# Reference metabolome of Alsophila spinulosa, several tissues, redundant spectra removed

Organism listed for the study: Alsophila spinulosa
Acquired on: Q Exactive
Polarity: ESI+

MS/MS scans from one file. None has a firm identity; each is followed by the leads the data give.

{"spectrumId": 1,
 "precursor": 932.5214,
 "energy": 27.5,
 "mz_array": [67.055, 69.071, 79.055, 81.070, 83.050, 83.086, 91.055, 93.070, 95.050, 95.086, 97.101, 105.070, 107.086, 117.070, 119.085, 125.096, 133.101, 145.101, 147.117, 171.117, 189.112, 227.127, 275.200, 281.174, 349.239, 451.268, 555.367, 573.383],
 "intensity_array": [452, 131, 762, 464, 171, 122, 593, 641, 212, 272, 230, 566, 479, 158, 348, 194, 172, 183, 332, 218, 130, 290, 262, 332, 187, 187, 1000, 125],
 "assignment": ["C5H7+", "C5H9+", "C6H7+", "C6H9+", "C5H7O+", "C6H11+", "C7H7+", "C7H9+", "C6H7O+", "C7H11+", "C7H13+", "C8H9+", "C8H11+", "C9H9+", "C9H11+", "C8H13O+", "C10H13+", "C11H13+", "C11H15+", "C13H15+", "C9H17O4+", "C12H19O4+", "C18H27O2+", "C16H25O4+", "C21H33O4+", "C25H39O7+", "C34H51O6+", ""]}
Annotation: Likely formula C46H74O18 ([M+NH4]+, ion C46H78NO18+).

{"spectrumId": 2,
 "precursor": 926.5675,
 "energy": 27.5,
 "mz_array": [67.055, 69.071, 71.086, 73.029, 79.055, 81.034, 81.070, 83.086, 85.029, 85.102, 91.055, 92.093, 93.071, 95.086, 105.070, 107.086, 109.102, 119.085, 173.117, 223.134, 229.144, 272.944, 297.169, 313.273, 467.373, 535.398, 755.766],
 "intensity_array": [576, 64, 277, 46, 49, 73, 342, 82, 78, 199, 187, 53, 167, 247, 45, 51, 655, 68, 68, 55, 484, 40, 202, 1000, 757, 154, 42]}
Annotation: Fragments with one fitting formula: 173.117 C9H17O3+, 119.085 C9H11+, 109.102 C8H13+, 107.086 C8H11+, 95.086 C7H11+, 93.071 C7H9+, 91.055 C7H7+, 85.102 C6H13+, 85.029 C4H5O2+, 83.086 C6H11+, 81.070 C6H9+, 81.034 C5H5O+. Commonly read as 91.055 (benzyl or tropylium), though other structures fit.

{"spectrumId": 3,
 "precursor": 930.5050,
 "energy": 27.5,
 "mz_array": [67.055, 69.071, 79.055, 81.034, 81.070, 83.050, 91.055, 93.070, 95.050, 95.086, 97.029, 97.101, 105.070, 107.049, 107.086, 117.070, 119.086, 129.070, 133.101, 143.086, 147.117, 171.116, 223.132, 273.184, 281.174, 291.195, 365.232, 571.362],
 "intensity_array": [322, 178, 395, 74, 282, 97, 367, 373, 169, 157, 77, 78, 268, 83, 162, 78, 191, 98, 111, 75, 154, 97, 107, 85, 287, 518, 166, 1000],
 "assignment": ["C5H7+", "C5H9+", "C6H7+", "C5H5O+", "C6H9+", "C5H7O+", "C7H7+", "C7H9+", "C6H7O+", "C7H11+", "C5H5O2+", "C7H13+", "C8H9+", "C7H7O+", "C8H11+", "C9H9+", "C9H11+", "C10H9+", "C10H13+", "C11H11+", "C11H15+", "C13H15+", "C13H19O3+", "", "C16H25O4+", "C18H27O3+", "C21H33O5+", "C34H51O7+"]}
Annotation: Likely formula C46H72O18 ([M+NH4]+, ion C46H76NO18+).

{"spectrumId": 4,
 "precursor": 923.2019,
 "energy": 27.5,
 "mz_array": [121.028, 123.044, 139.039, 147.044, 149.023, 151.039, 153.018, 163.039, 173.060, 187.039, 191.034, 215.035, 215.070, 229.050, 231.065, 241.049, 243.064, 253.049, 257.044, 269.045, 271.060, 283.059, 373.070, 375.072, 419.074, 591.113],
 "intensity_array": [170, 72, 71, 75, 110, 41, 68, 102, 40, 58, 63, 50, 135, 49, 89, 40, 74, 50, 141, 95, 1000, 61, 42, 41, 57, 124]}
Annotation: Fragments with one fitting formula: 139.039 C7H7O3+, 123.044 C7H7O2+.

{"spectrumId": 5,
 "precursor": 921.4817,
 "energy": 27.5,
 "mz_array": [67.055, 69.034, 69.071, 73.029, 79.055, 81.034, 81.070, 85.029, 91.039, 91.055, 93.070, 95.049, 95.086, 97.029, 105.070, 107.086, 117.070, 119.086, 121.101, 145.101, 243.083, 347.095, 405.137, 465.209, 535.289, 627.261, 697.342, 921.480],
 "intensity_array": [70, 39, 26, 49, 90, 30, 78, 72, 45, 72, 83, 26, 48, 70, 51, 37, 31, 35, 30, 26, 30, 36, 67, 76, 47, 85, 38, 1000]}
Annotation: Fragments with one fitting formula: 145.101 C11H13+, 121.101 C9H13+, 119.086 C9H11+, 117.070 C9H9+, 107.086 C8H11+, 105.070 C8H9+, 97.029 C5H5O2+, 95.086 C7H11+, 95.049 C6H7O+, 93.070 C7H9+, 91.055 C7H7+, 91.039 C3H7O3+, 85.029 C4H5O2+, 81.070 C6H9+, 81.034 C5H5O+, 79.055 C6H7+. Commonly read as 91.055 (benzyl or tropylium), though other structures fit.

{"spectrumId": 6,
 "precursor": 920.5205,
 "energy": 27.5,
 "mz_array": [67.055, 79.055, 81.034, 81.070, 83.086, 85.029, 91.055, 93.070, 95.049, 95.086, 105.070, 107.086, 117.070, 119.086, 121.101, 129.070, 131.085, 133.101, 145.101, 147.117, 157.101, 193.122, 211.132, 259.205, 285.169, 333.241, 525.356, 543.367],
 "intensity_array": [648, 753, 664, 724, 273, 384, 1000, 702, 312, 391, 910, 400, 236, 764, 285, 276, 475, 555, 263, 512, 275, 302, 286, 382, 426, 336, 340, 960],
 "assignment": ["C5H7+", "C6H7+", "C5H5O+", "C6H9+", "C6H11+", "C4H5O2+", "C7H7+", "C7H9+", "C6H7O+", "C7H11+", "C8H9+", "C8H11+", "C9H9+", "C9H11+", "C9H13+", "C10H9+", "C10H11+", "C10H13+", "C11H13+", "C11H15+", "C12H13+", "C12H17O2+", "C12H19O3+", "C18H27O+", "C15H25O5+", "", "", "C33H51O6+"]}
Annotation: Likely formula C45H74O18 ([M+NH4]+, ion C45H78NO18+).

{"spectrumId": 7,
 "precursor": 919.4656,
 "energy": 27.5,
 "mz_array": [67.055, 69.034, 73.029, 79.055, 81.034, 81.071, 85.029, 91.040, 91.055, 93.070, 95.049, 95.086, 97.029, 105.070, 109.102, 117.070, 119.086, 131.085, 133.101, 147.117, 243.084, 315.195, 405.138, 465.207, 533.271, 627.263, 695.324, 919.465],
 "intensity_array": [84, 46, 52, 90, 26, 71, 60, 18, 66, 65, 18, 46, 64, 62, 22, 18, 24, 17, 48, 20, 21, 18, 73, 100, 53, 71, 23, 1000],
 "assignment": ["C5H7+", "C4H5O+", "C3H5O2+", "C6H7+", "C5H5O+", "C6H9+", "C4H5O2+", "C3H7O3+", "C7H7+", "C7H9+", "C6H7O+", "C7H11+", "C5H5O2+", "C8H9+", "C8H13+", "C9H9+", "C9H11+", "C10H11+", "C10H13+", "C11H15+", "C9H16NaO6+", "C20H27O3+", "", "C31H29O4+", "C27H42NaO9+", "", "C33H52NaO14+", "C46H72NaO17+ (precursor)"]}
Annotation: Ion formula probably C46H72NaO17+.

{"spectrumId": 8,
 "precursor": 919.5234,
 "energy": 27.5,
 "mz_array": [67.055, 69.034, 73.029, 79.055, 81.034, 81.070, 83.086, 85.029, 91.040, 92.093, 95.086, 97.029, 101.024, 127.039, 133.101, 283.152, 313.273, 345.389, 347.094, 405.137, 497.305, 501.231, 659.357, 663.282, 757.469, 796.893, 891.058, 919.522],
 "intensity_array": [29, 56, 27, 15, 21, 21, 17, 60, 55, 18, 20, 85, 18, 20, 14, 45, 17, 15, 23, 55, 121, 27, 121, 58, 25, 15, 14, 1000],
 "assignment": ["C5H7+", "C4H5O+", "C3H5O2+", "C6H7+", "C5H5O+", "C6H9+", "C6H11+", "C4H5O2+", "C3H7O3+", "", "C7H11+", "C5H5O2+", "C4H5O3+", "C6H7O3+", "C10H13+", "C13H24NaO5+", "C19H37O3+", "", "C12H20NaO10+", "C15H26NaO11+", "", "C22H38NaO11+", "", "C28H48NaO16+", "", "", "", "C44H80NaO18+ (precursor)"]}
Annotation: Likely formula C44H80O18 ([M+Na]+, ion C44H80NaO18+). Class: Saccharolipids.

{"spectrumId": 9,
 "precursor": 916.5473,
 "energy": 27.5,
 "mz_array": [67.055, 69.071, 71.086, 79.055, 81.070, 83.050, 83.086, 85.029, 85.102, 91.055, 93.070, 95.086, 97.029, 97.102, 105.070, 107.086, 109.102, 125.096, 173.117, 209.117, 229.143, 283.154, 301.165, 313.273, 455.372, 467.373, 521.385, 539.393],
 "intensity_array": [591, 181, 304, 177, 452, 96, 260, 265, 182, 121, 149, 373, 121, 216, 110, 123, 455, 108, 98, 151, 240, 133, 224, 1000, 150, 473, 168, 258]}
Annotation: Fragments with one fitting formula: 173.117 C9H17O3+, 125.096 C8H13O+, 109.102 C8H13+, 107.086 C8H11+, 105.070 C8H9+, 97.102 C7H13+, 97.029 C5H5O2+, 95.086 C7H11+, 93.070 C7H9+, 91.055 C7H7+, 85.102 C6H13+, 83.086 C6H11+, 83.050 C5H7O+, 81.070 C6H9+, 79.055 C6H7+, 71.086 C5H11+.

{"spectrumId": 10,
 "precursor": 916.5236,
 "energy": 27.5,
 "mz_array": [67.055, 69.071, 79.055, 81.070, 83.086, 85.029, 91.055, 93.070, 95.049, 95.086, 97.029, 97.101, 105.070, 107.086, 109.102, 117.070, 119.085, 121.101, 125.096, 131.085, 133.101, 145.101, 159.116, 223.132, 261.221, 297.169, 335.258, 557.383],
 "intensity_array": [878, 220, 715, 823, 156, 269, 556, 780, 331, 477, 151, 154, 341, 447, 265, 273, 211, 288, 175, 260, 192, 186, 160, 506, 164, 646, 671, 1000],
 "assignment": ["C5H7+", "C5H9+", "C6H7+", "C6H9+", "C6H11+", "C4H5O2+", "C7H7+", "C7H9+", "C6H7O+", "C7H11+", "C5H5O2+", "C7H13+", "C8H9+", "C8H11+", "C8H13+", "C9H9+", "C9H11+", "C9H13+", "C8H13O+", "C10H11+", "C10H13+", "C11H13+", "C12H15+", "C13H19O3+", "C18H29O+", "C16H25O5+", "C21H35O3+", "C34H53O6+"]}
Annotation: Likely formula C46H74O17 ([M+NH4]+, ion C46H78NO17+).

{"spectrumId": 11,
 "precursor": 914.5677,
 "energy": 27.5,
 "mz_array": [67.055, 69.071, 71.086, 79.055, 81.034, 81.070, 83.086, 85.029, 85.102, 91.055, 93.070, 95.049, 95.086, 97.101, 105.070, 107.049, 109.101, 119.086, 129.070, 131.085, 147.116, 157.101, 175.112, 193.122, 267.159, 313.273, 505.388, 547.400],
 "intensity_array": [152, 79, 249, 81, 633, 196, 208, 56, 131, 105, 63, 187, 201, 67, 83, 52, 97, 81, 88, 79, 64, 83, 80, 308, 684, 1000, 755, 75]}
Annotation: Fragments with one fitting formula: 157.101 C12H13+, 147.116 C11H15+, 131.085 C10H11+, 129.070 C10H9+, 119.086 C9H11+, 109.101 C8H13+, 107.049 C7H7O+, 105.070 C8H9+, 97.101 C7H13+, 95.086 C7H11+, 95.049 C6H7O+, 93.070 C7H9+, 91.055 C7H7+, 85.102 C6H13+, 85.029 C4H5O2+, 83.086 C6H11+, 81.070 C6H9+, 81.034 C5H5O+, 79.055 C6H7+.

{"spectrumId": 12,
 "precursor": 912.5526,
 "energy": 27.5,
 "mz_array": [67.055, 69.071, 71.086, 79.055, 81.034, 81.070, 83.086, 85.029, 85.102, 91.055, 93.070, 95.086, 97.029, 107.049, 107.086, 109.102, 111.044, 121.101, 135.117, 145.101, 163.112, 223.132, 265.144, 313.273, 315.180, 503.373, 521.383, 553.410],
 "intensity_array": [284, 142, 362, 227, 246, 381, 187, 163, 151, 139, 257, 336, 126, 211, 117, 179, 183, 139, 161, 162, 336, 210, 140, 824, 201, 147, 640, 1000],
 "assignment": ["C5H7+", "C5H9+", "C5H11+", "C6H7+", "C5H5O+", "C6H9+", "C6H11+", "C4H5O2+", "C6H13+", "C7H7+", "C7H9+", "C7H11+", "C5H5O2+", "C7H7O+", "C8H11+", "C8H13+", "C6H7O2+", "C9H13+", "C10H15+", "C11H13+", "C11H15O+", "C13H19O3+", "C15H21O4+", "C19H37O3+", "C16H27O6+", "", "C31H53O6+", "C32H57O7+"]}
Annotation: Likely formula C44H78O18 ([M+NH4]+, ion C44H82NO18+).

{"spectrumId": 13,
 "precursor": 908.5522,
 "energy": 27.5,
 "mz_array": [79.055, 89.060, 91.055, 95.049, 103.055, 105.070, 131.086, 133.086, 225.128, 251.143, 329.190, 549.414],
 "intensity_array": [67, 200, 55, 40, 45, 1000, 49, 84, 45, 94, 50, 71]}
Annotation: Fragments with one fitting formula: 133.086 C6H13O3+, 105.070 C8H9+, 91.055 C7H7+, 89.060 C4H9O2+, 79.055 C6H7+. Commonly read as 89.060 (polyethylene glycol unit), though other structures fit.

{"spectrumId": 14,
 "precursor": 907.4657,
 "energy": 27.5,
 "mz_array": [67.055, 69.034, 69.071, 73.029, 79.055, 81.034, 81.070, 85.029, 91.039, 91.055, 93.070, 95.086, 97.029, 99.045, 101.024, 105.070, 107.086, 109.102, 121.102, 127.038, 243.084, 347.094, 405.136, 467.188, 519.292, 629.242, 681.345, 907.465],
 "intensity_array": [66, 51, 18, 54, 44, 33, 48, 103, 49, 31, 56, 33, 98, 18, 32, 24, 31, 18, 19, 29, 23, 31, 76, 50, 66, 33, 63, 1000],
 "assignment": ["C5H7+", "C4H5O+", "C5H9+", "C3H5O2+", "C6H7+", "C5H5O+", "C6H9+", "C4H5O2+", "C3H7O3+", "C7H7+", "C7H9+", "C7H11+", "C5H5O2+", "C5H7O2+", "C4H5O3+", "C8H9+", "C8H11+", "C8H13+", "C9H13+", "C6H7O3+", "C9H16NaO6+", "C12H20NaO10+", "C15H26NaO11+", "C21H32NaO10+", "C27H44NaO8+", "C27H42NaO15+", "C33H54NaO13+", "C45H72NaO17+ (precursor)"]}
Annotation: Likely formula C45H72O17 ([M+Na]+, ion C45H72NaO17+).

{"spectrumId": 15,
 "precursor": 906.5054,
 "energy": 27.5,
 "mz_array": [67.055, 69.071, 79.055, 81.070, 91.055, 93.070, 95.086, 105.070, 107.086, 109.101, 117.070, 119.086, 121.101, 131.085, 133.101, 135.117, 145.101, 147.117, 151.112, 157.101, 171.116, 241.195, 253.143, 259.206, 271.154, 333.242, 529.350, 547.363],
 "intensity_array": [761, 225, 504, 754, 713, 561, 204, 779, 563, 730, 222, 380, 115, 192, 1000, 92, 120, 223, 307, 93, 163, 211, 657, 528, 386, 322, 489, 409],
 "assignment": ["C5H7+", "C5H9+", "C6H7+", "C6H9+", "C7H7+", "C7H9+", "C7H11+", "C8H9+", "C8H11+", "C8H13+", "C9H9+", "C9H11+", "C9H13+", "C10H11+", "C10H13+", "C10H15+", "C11H13+", "C11H15+", "C10H15O+", "C12H13+", "", "C18H25+", "C14H21O4+", "C18H27O+", "C14H23O5+", "C21H33O3+", "", "C32H51O7+"]}
Annotation: Ion formula probably C44H76NO18+.

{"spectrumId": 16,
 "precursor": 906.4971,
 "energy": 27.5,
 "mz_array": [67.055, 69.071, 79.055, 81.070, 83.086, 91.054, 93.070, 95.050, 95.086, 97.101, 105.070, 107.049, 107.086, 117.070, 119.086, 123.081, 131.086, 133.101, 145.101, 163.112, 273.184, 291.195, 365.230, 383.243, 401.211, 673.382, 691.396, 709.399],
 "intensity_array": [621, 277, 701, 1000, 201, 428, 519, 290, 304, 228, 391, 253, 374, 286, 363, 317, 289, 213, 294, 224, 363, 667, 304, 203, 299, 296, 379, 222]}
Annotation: Fragments with one fitting formula: 163.112 C11H15O+, 145.101 C11H13+, 131.086 C10H11+, 123.081 C8H11O+, 119.086 C9H11+, 117.070 C9H9+, 107.086 C8H11+, 107.049 C7H7O+, 105.070 C8H9+, 97.101 C7H13+, 95.086 C7H11+, 95.050 C6H7O+, 93.070 C7H9+, 91.054 C7H7+, 83.086 C6H11+, 81.070 C6H9+, 79.055 C6H7+. Commonly read as 91.054 (benzyl or tropylium), though other structures fit.

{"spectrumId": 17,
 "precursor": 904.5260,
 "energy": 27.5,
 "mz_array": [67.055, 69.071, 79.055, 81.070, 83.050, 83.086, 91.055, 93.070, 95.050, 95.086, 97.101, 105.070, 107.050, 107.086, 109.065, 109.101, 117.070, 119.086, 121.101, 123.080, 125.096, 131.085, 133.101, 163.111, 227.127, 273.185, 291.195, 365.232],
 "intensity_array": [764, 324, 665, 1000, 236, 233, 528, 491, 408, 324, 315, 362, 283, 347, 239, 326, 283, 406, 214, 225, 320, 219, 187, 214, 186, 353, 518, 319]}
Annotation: Fragments with one fitting formula: 163.111 C11H15O+, 133.101 C10H13+, 131.085 C10H11+, 125.096 C8H13O+, 123.080 C8H11O+, 121.101 C9H13+, 119.086 C9H11+, 117.070 C9H9+, 109.101 C8H13+, 109.065 C7H9O+, 107.086 C8H11+, 107.050 C7H7O+, 105.070 C8H9+, 97.101 C7H13+, 95.086 C7H11+, 95.050 C6H7O+, 93.070 C7H9+, 91.055 C7H7+, 83.086 C6H11+, 83.050 C5H7O+, 81.070 C6H9+, 79.055 C6H7+. Commonly read as 91.055 (benzyl or tropylium), though other structures fit.

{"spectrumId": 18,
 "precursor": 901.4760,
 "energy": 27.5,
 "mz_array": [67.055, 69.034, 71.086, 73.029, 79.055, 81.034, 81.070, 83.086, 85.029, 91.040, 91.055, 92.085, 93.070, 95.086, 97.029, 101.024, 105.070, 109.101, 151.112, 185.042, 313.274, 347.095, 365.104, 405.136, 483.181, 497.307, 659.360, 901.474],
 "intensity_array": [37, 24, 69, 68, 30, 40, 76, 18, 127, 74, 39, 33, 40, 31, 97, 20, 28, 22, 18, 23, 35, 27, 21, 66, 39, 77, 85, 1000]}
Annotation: Fragments with one fitting formula: 151.112 C10H15O+, 109.101 C8H13+, 105.070 C8H9+, 97.029 C5H5O2+, 95.086 C7H11+, 93.070 C7H9+, 91.055 C7H7+, 85.029 C4H5O2+, 83.086 C6H11+, 81.070 C6H9+, 81.034 C5H5O+, 79.055 C6H7+, 71.086 C5H11+, 67.055 C5H7+. Commonly read as 91.055 (benzyl or tropylium), though other structures fit.

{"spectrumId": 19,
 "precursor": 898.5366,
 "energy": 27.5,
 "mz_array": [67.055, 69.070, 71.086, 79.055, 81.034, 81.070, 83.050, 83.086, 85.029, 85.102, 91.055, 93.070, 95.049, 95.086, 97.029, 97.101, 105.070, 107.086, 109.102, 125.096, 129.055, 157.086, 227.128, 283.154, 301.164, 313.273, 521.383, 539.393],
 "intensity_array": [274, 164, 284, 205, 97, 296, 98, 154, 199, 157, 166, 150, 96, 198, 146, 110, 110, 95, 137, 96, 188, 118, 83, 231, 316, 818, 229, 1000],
 "assignment": ["C5H7+", "C5H9+", "C5H11+", "C6H7+", "C5H5O+", "C6H9+", "C5H7O+", "C6H11+", "C4H5O2+", "C6H13+", "C7H7+", "C7H9+", "C6H7O+", "C7H11+", "C5H5O2+", "C7H13+", "C8H9+", "C8H11+", "C8H13+", "C8H13O+", "C6H9O3+", "C8H13O3+", "C12H19O4+", "C15H23O5+", "", "C19H37O3+", "C31H53O6+", "C31H55O7+"]}
Annotation: Likely formula C43H76O18 ([M+NH4]+, ion C43H80NO18+).
